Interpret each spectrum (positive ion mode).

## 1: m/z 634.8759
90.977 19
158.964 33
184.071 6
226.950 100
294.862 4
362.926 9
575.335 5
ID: Reads as inorganic or metal-containing ion. RT = 569 s

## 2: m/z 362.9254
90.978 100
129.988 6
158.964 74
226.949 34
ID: Reads as inorganic or metal-containing ion. RT = 642 s

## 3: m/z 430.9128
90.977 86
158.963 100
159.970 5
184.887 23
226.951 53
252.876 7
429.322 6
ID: Reads as inorganic or metal-containing ion. RT = 584 s

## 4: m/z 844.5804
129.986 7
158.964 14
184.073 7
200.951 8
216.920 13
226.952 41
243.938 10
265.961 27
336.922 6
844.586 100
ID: Tentative composition C47H84NNaO8P+. This scan alone may not settle the call. RT = 602 s

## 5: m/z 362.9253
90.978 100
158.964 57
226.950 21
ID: Reads as inorganic or metal-containing ion. RT = 611 s

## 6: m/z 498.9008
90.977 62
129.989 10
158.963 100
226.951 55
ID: Reads as salt cluster ion (C7H3O10F6Na6+). RT = 639 s

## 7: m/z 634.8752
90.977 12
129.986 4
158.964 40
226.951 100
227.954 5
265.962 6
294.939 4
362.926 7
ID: Reads as inorganic or metal-containing ion. RT = 664 s

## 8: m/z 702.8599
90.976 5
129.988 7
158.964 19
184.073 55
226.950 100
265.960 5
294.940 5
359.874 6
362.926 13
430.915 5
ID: Reads as salt cluster ion (C7H14O21P2Na9+). This scan alone may not settle the call. RT = 580 s

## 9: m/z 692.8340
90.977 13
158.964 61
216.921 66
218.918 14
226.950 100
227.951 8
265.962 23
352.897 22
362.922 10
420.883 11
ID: Reads as inorganic or metal-containing ion. RT = 641 s

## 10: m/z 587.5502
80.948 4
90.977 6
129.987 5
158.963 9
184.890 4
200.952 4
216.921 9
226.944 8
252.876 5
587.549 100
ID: Reads as inorganic or metal-containing ion. RT = 589 s

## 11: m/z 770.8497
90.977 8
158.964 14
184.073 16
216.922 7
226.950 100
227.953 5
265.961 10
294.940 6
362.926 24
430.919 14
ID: Reads as salt cluster ion (C11H7O18F6Na10+). This scan alone may not settle the call. RT = 600 s

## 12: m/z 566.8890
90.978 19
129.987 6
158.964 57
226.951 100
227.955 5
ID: Reads as inorganic or metal-containing ion. RT = 657 s

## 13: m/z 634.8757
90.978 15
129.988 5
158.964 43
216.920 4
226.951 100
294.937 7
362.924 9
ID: Reads as inorganic or metal-containing ion. RT = 633 s

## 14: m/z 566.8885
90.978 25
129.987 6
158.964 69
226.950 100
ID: Reads as inorganic or metal-containing ion. RT = 626 s

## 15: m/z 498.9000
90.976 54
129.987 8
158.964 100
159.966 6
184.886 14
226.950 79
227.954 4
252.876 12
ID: Reads as salt cluster ion (C7H3O10F6Na6+). RT = 607 s

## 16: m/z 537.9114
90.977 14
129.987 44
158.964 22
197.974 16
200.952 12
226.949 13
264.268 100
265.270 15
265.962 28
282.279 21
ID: Reads as inorganic or metal-containing ion. This scan alone may not settle the call. RT = 653 s

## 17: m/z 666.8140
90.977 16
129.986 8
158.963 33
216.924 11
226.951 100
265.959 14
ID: Reads as inorganic or metal-containing ion. RT = 624 s

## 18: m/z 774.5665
184.073 100 C5H15NO4P+
185.077 6
226.951 10
756.554 11 C42H79NO8P+ (loss of H2O)
757.554 4
772.528 13
773.027 9
ID: Tentatively the lipid PC 34:2;O (C42H80NO9P, [M+H]+). RT = 541 s

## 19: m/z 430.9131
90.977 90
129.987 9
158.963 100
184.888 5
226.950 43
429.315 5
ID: Reads as salt cluster ion (C6H6O12Na7+). RT = 615 s

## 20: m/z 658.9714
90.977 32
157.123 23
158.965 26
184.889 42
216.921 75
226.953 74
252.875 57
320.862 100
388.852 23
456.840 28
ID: Reads as inorganic or metal-containing ion. RT = 571 s

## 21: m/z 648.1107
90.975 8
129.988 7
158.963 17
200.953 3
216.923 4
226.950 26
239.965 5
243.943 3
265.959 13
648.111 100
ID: Reads as inorganic or metal-containing ion. RT = 658 s

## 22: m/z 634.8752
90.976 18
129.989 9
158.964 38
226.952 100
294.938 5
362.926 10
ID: Reads as inorganic or metal-containing ion. RT = 602 s

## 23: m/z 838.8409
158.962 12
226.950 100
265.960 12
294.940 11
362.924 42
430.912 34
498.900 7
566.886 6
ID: Reads as salt cluster ion (C12H8O20F6Na11+). RT = 654 s

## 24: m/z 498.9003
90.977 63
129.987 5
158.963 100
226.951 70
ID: Reads as salt cluster ion (C7H3O10F6Na6+). RT = 669 s

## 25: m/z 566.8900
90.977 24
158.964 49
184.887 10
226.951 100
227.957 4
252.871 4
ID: Reads as inorganic or metal-containing ion. RT = 558 s

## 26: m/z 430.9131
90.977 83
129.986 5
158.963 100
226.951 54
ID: Reads as salt cluster ion (C6H6O12Na7+). RT = 647 s

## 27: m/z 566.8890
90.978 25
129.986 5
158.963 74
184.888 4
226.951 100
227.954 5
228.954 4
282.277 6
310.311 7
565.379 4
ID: Reads as inorganic or metal-containing ion. RT = 594 s

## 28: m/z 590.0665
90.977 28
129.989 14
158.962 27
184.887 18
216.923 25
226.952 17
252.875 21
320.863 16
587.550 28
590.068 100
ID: Reads as inorganic or metal-containing ion. RT = 615 s

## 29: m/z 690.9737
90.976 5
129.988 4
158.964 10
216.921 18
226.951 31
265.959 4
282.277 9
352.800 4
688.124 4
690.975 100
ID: Reads as inorganic or metal-containing ion. RT = 582 s

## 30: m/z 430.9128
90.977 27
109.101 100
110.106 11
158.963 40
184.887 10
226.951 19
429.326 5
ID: Reads as inorganic or metal-containing ion. RT = 553 s

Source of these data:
Organism or sample type: Mus musculus
Mass spectrometer: impact
Preparation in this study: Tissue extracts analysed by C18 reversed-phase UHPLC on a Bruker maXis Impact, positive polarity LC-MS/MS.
Treatment: GBS colonization
Material: vagina
Method: C18 RP-UHPLC positive maXis Impact
Keywords: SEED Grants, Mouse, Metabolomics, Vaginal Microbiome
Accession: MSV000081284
